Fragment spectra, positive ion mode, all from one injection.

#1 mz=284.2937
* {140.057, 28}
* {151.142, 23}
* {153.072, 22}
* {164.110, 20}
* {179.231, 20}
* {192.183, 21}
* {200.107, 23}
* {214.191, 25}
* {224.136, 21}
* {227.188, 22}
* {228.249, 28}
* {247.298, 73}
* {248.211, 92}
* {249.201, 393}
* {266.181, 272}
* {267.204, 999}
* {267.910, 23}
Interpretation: Best ion formula, uncertain: C18H38NO+. This scan alone may not settle the call. Much of the strong signal is not assigned to this ion. Retention 43.3 min.

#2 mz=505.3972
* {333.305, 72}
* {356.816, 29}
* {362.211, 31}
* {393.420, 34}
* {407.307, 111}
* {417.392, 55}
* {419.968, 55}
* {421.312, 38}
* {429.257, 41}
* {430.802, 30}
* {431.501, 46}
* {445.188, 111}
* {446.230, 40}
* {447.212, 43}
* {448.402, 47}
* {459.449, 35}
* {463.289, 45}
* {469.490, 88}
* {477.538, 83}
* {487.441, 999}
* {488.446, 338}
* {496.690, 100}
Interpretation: Best ion formula, uncertain: C30H53N2O4+. This scan alone may not settle the call. Retention 43.8 min.

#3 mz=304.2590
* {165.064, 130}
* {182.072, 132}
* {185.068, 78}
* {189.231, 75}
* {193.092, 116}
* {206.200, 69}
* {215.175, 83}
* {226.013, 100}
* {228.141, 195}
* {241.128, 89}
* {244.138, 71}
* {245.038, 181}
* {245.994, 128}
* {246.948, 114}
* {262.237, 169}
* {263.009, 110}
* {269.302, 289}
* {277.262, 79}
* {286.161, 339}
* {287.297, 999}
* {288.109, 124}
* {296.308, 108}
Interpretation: Ion formula C18H35NNaO+; adduct and structure open. This ion alone may not settle the call. Much of the strong signal is not assigned to this ion. Retention 43.8 min.

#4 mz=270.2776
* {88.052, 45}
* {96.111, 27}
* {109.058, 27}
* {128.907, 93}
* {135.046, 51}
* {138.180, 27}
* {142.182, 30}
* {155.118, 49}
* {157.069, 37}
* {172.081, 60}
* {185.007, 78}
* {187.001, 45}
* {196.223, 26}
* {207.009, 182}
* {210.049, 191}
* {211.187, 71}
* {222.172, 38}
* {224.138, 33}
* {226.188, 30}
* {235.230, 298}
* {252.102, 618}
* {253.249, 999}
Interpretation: Best ion formula, uncertain: C17H36NO+. Retention 43.3 min.

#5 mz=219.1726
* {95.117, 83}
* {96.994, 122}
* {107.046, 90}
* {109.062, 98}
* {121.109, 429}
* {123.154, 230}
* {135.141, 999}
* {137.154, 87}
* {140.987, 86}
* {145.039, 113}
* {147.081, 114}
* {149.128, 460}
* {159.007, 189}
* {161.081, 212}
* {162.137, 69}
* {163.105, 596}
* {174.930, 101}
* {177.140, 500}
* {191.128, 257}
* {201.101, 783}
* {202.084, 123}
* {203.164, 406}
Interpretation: No formula scored well. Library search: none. Retention 43.0 min.

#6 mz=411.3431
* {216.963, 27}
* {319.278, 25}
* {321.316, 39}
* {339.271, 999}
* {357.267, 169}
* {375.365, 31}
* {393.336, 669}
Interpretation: Best ion formula, uncertain: C25H47O4+. This scan alone may not settle the call. Much of the strong signal is not assigned to this ion. Retention 43.8 min.

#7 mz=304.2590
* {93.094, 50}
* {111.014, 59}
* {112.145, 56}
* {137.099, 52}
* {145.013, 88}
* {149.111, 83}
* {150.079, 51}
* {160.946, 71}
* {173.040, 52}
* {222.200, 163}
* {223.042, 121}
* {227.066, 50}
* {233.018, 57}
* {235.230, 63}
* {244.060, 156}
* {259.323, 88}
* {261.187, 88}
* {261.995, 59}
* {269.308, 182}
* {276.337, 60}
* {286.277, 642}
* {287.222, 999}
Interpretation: Best ion formula, uncertain: C18H35NNaO+. This ion alone may not settle the call. Retention 42.9 min.

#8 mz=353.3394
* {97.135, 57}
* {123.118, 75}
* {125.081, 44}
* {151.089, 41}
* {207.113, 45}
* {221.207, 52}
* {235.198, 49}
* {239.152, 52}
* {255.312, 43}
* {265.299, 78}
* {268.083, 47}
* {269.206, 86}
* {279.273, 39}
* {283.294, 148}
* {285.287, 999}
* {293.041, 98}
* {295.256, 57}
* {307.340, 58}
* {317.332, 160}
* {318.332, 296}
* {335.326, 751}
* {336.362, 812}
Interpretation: Ion formula C23H45O2+; adduct and structure open. This scan alone may not settle the call. Much of the strong signal is not assigned to this ion. Retention 43.9 min.

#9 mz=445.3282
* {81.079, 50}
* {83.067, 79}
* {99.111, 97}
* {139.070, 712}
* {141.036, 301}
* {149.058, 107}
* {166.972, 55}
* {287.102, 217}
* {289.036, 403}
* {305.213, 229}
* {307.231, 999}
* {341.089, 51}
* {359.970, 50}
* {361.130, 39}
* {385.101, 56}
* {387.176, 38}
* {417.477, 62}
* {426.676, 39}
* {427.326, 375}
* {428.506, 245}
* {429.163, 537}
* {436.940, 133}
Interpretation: Best ion formula, uncertain: C28H45O4+. This scan alone may not settle the call. Retention 43.4 min.

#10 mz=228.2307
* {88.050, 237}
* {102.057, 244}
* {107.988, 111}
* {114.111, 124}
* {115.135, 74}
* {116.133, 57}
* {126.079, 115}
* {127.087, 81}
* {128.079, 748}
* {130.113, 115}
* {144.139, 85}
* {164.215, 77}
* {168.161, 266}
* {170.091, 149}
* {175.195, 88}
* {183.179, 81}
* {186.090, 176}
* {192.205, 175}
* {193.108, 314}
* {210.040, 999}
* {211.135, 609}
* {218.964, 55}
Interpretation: Best ion formula, uncertain: C14H30NO+. This scan alone may not settle the call. Much of the strong signal is not assigned to this ion. Retention 43.4 min.

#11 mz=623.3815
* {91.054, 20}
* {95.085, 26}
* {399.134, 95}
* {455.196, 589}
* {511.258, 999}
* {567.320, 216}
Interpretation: Losses from the precursor: C4H8 to 567.320. Tentative formulas, best first: C38H56O5P+ 0.36. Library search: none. Retention 43.4 min.

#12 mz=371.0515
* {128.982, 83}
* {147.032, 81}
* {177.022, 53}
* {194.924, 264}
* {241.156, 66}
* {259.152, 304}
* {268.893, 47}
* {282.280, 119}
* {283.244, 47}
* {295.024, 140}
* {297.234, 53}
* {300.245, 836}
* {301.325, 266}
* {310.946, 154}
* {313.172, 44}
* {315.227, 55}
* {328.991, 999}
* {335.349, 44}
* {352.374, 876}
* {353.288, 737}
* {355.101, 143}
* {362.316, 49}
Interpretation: Likely metal adduct ion. This scan alone may not settle the call. Retention 43.2 min.

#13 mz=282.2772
* {95.085, 77} "C7H11+"
* {97.101, 121} "C7H13+"
* {100.075, 57} "C5H10NO+"
* {109.101, 67} "C8H13+"
* {111.080, 45} "C7H11O+"
* {111.116, 98} "C8H15+"
* {114.091, 98} "C6H12NO+"
* {121.101, 66} "C9H13+"
* {123.116, 47} "C9H15+"
* {125.096, 46} "C8H13O+"
* {128.107, 87} "C7H14NO+"
* {135.116, 115} "C10H15+"
* {139.111, 42} "C9H15O+"
* {142.122, 62} "C8H16NO+"
* {149.132, 104} "C11H17+"
* {156.138, 52} "C9H18NO+"
* {163.148, 70}
* {170.153, 41} "C10H20NO+"
* {177.163, 45}
* {247.241, 347} "C18H31+"
* {265.252, 317} "C18H33O+"
* {282.278, 999} "C18H36NO+ precursor"
Interpretation: A weak lead: FA 18:1 amide, C18H35NO, [M+H]+. Retention 43.2 min.

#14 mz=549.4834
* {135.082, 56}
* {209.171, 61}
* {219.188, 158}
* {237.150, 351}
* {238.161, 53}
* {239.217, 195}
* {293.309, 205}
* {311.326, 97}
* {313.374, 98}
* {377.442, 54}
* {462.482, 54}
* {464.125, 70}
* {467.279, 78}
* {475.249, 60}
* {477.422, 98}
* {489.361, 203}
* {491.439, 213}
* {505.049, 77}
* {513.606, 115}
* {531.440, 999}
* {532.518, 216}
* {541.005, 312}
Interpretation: Ion formula C35H65O4+; adduct and structure open. This scan alone may not settle the call. Retention 43.9 min.

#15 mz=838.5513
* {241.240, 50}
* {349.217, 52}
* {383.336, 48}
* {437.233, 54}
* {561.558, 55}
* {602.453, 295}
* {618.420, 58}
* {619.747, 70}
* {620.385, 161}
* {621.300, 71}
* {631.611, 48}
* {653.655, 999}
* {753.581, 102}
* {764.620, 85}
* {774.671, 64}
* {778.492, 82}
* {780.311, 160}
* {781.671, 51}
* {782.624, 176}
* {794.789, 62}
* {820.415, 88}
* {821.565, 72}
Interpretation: Best ion formula, uncertain: C46H81NO10P+. This scan alone may not settle the call. Much of the strong signal is not assigned to this ion. Retention 43.1 min.

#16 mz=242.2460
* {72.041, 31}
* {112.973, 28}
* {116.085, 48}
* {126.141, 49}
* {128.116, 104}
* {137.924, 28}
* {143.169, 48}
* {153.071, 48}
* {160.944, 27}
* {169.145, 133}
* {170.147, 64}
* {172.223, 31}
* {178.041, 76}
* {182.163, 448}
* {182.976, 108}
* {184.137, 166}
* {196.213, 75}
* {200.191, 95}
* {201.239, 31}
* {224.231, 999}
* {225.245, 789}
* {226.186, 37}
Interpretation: Best ion formula, uncertain: C15H32NO+. Much of the strong signal is not assigned to this ion. Retention 43.6 min.

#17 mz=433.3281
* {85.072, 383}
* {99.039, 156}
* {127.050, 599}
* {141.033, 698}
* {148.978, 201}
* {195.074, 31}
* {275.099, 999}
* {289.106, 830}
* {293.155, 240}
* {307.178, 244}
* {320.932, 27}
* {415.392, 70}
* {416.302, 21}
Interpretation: Best ion formula, uncertain: C27H45O4+. This scan alone may not settle the call. Much of the strong signal is not assigned to this ion. Retention 43.5 min.

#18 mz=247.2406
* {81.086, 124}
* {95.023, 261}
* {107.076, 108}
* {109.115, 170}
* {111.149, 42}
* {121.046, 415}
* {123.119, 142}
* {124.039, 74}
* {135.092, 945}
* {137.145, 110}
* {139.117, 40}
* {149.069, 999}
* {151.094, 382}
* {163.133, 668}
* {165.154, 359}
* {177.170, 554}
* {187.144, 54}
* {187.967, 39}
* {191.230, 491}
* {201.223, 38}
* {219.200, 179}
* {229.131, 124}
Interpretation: Ion formula C18H31+; adduct and structure open. This scan alone may not settle the call. Much of the strong signal is not assigned to this ion. Retention 43.9 min.

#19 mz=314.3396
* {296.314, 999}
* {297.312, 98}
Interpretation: Best ion formula, uncertain: C20H44NO+. Retention 43.7 min.

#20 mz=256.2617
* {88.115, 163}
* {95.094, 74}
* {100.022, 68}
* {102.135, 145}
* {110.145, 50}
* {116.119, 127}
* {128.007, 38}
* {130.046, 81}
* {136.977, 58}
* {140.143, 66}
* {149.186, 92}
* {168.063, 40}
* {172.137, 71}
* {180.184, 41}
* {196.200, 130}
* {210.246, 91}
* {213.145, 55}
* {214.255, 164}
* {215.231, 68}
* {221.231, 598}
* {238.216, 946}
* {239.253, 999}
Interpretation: Best ion formula, uncertain: C16H34NO+. Much of the strong signal is not assigned to this ion. Retention 43.3 min.

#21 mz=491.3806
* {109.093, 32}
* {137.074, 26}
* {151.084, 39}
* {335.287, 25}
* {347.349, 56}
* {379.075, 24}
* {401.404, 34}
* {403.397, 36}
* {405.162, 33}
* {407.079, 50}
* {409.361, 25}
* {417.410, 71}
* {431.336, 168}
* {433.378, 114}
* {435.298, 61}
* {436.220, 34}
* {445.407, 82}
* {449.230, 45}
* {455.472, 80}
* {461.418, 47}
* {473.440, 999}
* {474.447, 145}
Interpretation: Best ion formula, uncertain: C29H51N2O4+. This scan alone may not settle the call. Retention 43.1 min.

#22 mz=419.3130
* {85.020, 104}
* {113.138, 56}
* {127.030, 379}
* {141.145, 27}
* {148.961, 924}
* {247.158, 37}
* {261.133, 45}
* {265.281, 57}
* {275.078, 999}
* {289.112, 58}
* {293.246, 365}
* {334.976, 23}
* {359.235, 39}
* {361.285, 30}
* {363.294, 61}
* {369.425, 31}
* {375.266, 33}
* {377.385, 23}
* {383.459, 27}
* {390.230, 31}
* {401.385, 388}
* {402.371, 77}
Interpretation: Ion formula C26H43O4+; adduct and structure open. This scan alone may not settle the call. Much of the strong signal is not assigned to this ion. Retention 43.3 min.

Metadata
Organism or sample type: Homo sapiens
MS platform: LTQ Orbitrap Velos
Treatment: icMERS-CoV infection
Method: lipidomics, positive mode
Time: 18 hours
Material: Calu-3 2B4 cells
Study: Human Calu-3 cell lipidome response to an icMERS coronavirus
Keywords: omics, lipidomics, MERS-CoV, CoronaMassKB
